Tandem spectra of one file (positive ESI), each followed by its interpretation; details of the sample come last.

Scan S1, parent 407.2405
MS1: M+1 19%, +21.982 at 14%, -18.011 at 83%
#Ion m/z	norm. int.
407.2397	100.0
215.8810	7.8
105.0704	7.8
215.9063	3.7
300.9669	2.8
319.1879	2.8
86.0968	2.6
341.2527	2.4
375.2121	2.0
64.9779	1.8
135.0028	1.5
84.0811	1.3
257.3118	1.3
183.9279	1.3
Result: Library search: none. No confident formula. Low-mass fragments fit 105.0704 C8H9+, 86.0968 C5H12N+, 84.0811 C5H10N+. It comes off at 6.9 min. CE 40.

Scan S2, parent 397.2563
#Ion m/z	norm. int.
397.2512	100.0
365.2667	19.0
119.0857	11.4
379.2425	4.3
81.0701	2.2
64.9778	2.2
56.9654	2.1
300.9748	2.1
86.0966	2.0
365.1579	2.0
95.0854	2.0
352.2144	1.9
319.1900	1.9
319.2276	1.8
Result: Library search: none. No confident formula. Low-mass fragments fit 119.0857 C9H11+, 95.0854 C7H11+, 86.0966 C5H12N+, 81.0701 C6H9+. The spectrum may be mixed. It comes off at 6.9 min. CE 40.

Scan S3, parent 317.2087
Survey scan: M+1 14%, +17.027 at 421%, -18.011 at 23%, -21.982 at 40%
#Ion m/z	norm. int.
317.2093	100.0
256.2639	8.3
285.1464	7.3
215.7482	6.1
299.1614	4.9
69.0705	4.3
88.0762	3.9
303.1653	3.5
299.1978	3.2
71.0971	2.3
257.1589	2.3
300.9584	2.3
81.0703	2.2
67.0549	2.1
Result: Composition C18H30NaO3+; not identified further. Another ion of the same compound would help confirm this. It comes off at 6.9 min. CE 40.

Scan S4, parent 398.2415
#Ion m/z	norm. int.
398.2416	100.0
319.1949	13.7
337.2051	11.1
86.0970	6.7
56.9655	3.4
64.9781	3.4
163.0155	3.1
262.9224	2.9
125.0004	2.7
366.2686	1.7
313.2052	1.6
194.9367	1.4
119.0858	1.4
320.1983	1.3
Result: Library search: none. No confident formula. Low-mass fragments fit 119.0858 C9H11+, 86.0970 C5H12N+. The spectrum may be mixed. It comes off at 6.9 min. CE 40.

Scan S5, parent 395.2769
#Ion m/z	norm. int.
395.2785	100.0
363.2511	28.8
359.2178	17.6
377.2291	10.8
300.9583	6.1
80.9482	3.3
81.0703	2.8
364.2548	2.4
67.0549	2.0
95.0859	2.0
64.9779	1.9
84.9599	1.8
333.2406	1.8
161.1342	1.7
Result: Best ion formula, uncertain: C21H40NaO5+. The spectrum may be mixed. It comes off at 6.9 min. CE 40.

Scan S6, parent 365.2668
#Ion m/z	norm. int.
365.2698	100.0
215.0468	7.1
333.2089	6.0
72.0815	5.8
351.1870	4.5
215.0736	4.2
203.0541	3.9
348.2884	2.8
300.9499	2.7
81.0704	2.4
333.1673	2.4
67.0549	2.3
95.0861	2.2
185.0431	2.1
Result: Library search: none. No confident formula. Low-mass fragments fit 95.0861 C7H11+, 81.0704 C6H9+, 72.0815 C4H10N+, 67.0549 C5H7+. The spectrum may be mixed. It comes off at 6.9 min. CE 40.

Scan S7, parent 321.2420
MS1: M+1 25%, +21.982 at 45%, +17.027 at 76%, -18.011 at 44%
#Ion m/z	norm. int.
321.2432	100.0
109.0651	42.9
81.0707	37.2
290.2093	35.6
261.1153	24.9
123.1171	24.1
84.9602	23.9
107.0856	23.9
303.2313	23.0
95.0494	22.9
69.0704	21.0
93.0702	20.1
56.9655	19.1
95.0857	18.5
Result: Likely formula C20H32O3 ([M+H]+, ion C20H33O3+). It comes off at 6.9 min. CE 40.
Annotated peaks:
- 69.0704 C5H9+
- 81.0707 C6H9+
- 93.0702 C7H9+
- 95.0494 C6H7O+
- 95.0857 C7H11+
- 107.0856 C8H11+
- 109.0651 C7H9O+
- 123.1171 C9H15+
- 303.2313 C20H31O2+ loss of H2O
- 321.2432 precursor

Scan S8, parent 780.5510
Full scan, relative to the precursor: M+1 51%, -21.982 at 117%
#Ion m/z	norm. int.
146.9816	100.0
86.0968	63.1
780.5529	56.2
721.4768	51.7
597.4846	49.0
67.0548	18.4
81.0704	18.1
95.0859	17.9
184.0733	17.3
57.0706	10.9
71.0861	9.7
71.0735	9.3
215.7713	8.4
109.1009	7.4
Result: Likely formula C42H80NO8P ([M+Na]+, ion C42H80NNaO8P+). It comes off at 6.9 min. CE 40.
Annotated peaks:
- 57.0706 C4H9+
- 67.0548 C5H7+
- 71.0861 C5H11+
- 81.0704 C6H9+
- 86.0968 C5H12N+
- 95.0859 C7H11+
- 109.1009 C8H13+
- 146.9816 C2H5NaO4P+
- 721.4768 C39H71NaO8P+ loss of C3H9N
- 780.5529 precursor

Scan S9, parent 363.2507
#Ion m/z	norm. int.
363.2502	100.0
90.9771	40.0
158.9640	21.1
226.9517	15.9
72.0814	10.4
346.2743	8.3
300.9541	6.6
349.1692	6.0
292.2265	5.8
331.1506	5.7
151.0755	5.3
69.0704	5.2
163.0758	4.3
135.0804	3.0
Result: Composition C20H36NaO4+; not identified further. Another ion of the same compound would help confirm this. The spectrum may be mixed. It comes off at 6.9 min. CE 40.

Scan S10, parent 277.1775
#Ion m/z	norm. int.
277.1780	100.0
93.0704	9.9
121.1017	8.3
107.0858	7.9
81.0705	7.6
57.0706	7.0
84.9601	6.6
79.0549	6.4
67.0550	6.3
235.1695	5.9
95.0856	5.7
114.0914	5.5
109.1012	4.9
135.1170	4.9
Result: Best ion formula, uncertain: C15H26NaO3+. The spectrum may be mixed. It comes off at 6.9 min. CE 40.
Annotated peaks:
- 57.0706 C4H9+
- 67.0550 C5H7+
- 79.0549 C6H7+
- 81.0705 C6H9+
- 93.0704 C7H9+
- 95.0856 C7H11+
- 107.0858 C8H11+
- 109.1012 C8H13+
- 121.1017 C9H13+
- 135.1170 C10H15+
- 235.1695 C15H23O2+ loss of H3NaO
- 277.1780 precursor

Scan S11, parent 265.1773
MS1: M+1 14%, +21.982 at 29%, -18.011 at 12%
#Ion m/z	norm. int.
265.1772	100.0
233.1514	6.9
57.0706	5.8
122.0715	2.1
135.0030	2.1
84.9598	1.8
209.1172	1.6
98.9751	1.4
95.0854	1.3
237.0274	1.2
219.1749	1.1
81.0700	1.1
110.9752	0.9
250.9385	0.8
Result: Best ion formula, uncertain: C14H26NaO3+. It comes off at 6.9 min. CE 40.
Annotated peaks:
- 57.0706 C4H9+
- 81.0700 C6H9+
- 95.0854 C7H11+
- 233.1514 C13H22NaO2+ loss of CH4O
- 265.1772 precursor

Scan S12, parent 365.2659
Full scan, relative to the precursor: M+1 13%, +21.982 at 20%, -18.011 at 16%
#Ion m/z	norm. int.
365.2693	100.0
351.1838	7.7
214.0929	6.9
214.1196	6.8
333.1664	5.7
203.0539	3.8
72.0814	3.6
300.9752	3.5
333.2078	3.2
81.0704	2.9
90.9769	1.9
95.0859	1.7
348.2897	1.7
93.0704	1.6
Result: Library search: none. No confident formula. Low-mass fragments fit 95.0859 C7H11+, 93.0704 C7H9+, 81.0704 C6H9+, 72.0814 C4H10N+. It comes off at 6.9 min. CE 40.

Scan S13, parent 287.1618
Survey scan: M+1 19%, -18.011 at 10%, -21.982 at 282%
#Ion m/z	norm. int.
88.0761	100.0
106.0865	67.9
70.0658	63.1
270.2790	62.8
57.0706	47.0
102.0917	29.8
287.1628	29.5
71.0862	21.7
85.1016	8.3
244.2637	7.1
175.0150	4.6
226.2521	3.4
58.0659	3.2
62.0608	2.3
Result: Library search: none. No confident formula. Low-mass fragments fit 106.0865 C4H12NO2+, 102.0917 C5H12NO+, 88.0761 C4H10NO+, 85.1016 C6H13+, 71.0862 C5H11+, 70.0658 C4H8N+, 57.0706 C4H9+. It comes off at 6.9 min. CE 40.

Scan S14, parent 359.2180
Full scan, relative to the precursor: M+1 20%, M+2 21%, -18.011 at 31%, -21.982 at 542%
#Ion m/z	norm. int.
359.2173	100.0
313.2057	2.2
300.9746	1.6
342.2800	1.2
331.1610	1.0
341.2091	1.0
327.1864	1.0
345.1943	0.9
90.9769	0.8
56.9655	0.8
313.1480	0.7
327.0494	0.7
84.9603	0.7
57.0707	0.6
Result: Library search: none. No confident formula. Losses from the precursor: H2O to 341.2091. Low-mass fragments fit 57.0707 C4H9+. It comes off at 6.9 min. CE 40.

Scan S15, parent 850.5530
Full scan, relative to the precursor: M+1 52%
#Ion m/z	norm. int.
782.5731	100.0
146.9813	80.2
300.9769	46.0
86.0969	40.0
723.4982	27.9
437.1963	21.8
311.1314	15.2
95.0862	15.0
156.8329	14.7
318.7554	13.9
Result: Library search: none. No confident formula. Low-mass fragments fit 95.0862 C7H11+, 86.0969 C5H12N+. It comes off at 6.9 min. CE 40.

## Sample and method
Source: Triticum aestivum
Mass spectrometer: Thermo Q Exactive HF-X Orbitrap
Method: positive polarity, C18
Material: grain
Strain: Zhengmai 7698
Extract: 80% methanol
Run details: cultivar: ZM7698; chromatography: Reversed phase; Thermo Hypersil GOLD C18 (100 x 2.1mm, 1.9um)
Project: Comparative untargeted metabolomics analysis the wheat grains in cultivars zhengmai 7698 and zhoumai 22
